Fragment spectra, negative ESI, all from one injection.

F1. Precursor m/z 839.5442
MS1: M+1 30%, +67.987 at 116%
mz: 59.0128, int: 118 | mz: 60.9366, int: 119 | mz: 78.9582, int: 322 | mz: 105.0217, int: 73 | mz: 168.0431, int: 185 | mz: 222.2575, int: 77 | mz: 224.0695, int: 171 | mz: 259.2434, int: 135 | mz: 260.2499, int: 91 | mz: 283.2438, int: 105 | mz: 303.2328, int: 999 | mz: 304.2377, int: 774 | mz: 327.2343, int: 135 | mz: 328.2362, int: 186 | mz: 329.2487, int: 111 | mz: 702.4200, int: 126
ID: Ion formula C49H77NO8P-; adduct and structure open. What was isolated is the M+1 isotope of that ion. RT 8.6 min.

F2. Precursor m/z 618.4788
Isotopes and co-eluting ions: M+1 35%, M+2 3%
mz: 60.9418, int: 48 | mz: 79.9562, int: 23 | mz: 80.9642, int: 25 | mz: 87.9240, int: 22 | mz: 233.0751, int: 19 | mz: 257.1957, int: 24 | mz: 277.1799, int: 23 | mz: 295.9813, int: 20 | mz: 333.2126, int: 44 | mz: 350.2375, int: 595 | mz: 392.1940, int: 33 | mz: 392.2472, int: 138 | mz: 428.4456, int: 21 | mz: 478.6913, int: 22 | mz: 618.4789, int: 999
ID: Tentatively Sulfobacin A, CC(C)CCCCCCCCCCCC(O)CC(=O)NC(CS(=O)(=O)O)C(O)CCCCCCCCCCCC(C)C or a related isomer (C34H69NO6S, [M-H]-). Likely class: Fatty Acyls. A better scan would help confirm this. Estimated probability 0.61. RT 8.4 min.
Candidates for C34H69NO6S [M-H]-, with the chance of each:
0.61 Sulfobacin A, CC(C)CCCCCCCCCCCC(O)CC(=O)NC(CS(=O)(=O)O)C(O)CCCCCCCCCCCC(C)C
0.03 CCCCCCCCCCCCCCCC(O)C(=O)N(CC(O)CCCCCCCCCCCCCC)CS(=O)(=O)O
0.36 none of these
Peak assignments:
618.4789: precursor
350.2375: C17H36NO4S-
333.2126: C17H33O4S-
257.1957: C15H29OS-

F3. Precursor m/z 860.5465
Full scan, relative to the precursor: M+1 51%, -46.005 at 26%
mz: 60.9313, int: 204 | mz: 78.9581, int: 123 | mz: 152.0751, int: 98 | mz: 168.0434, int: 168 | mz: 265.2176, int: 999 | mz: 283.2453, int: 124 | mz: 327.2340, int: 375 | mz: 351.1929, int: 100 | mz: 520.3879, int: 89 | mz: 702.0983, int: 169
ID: Ion formula probably C48H79NO10P-. A better scan would help confirm this. Estimated probability 0.72. RT 8.5 min.
Peak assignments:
327.2340: C22H31O2-
283.2453: C21H31-
265.2176: C17H29O2-
168.0434: C4H11NO4P-

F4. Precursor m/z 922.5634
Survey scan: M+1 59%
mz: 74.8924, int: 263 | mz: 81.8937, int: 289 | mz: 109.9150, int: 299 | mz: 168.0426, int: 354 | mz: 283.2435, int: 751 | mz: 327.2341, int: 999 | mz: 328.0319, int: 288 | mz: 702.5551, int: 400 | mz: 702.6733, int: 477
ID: Probably PC 44:12, C52H80NO8P, as [M+HCOO]-. A better scan would help confirm this. Estimated probability 0.81. RT 8.5 min.
Peak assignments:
327.2341: C22H31O2-
283.2435: C21H31-
168.0426: C8H8O4-•

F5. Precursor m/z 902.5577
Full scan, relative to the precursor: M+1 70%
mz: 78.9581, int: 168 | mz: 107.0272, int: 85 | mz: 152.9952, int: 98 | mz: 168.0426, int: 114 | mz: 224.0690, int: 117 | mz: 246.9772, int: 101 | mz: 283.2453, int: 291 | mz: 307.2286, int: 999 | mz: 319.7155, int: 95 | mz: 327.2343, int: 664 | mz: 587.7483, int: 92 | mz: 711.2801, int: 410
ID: Likely formula C50H82NO11P ([M-H]-, ion C50H81NO11P-). A better scan would help confirm this. Estimated probability 0.75. RT 8.5 min.
Peak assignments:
327.2343: C22H31O2-
307.2286: C19H31O3-
283.2453: C21H31-
224.0690: C11H12O5-•
168.0426: C8H8O4-•

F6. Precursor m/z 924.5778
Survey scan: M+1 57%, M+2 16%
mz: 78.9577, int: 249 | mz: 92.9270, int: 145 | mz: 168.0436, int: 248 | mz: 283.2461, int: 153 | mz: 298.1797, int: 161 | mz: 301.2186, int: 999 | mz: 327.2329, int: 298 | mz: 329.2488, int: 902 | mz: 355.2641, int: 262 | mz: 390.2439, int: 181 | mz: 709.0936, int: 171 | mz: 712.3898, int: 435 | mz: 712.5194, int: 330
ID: A weak lead: PC 44:11, C52H82NO8P, [M+HCOO]-. A better scan would help confirm this. Estimated probability 0.67. RT 8.6 min.
Peak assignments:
712.5194: C43H70NO7-
390.2439: C19H37NO5P-
355.2641: C17H40O5P-
329.2488: C22H33O2-
327.2329: C15H36O5P-
301.2186: C20H29O2-
298.1797: C12H29NO5P-
168.0436: C4H11NO4P-

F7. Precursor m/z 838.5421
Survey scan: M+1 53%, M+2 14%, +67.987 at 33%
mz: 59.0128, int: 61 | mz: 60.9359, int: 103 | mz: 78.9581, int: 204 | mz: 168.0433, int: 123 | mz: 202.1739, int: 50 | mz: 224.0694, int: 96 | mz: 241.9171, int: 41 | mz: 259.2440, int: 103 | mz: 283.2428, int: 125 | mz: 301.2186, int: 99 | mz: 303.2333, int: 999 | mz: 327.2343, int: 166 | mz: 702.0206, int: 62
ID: Likely formula C49H78NO8P ([M-H]-, ion C49H77NO8P-). Likely class: Glycerophospholipids. Estimated probability 0.95. RT 8.7 min.
Candidates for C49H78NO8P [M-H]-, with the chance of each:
0.20 CCC=CCC=CCC=CCC=CCC=CCC=CCCC(=O)OC(COC(=O)CCCCCCC=CCC=CCC=CCC=CCC)COP(=O)(O)OCCN(C)C
0.18 CCC=CCC=CCC=CCC=CCC=CCC=CCCC(=O)OCC(COP(=O)(O)OCCN(C)C)OC(=O)CCCCCCC=CCC=CCC=CCC=CCC
0.62 none of these
Peak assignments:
327.2343: C22H31O2-
303.2333: C20H31O2-
301.2186: C20H29O2-
259.2440: C19H31-
224.0694: C7H15NO5P-
168.0433: C4H11NO4P-

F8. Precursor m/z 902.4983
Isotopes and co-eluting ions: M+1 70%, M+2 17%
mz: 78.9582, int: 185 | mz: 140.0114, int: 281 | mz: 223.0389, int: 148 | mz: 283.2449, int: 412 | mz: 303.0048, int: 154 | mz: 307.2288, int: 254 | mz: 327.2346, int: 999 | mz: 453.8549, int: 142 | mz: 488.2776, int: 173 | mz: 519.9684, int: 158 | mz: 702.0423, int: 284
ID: A weak lead: PE 44:12, C49H74NO8P, [M-H+HCOONa]-. Another ion of the same compound would help confirm this. Estimated probability 0.64. RT 8.6 min.
Peak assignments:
488.2776: C22H44NNaO7P-
327.2346: C22H31O2-
307.2288: C19H31O3-
303.0048: C12H9NaO6P-
283.2449: C21H31-
140.0114: C6H4O4-•

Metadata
Organism: Danio rerio
MS platform: Thermo Q Exactive HF-X Orbitrap
Material: muscle
Time: 4 weeks
Genotype: tango2 mutant
Method: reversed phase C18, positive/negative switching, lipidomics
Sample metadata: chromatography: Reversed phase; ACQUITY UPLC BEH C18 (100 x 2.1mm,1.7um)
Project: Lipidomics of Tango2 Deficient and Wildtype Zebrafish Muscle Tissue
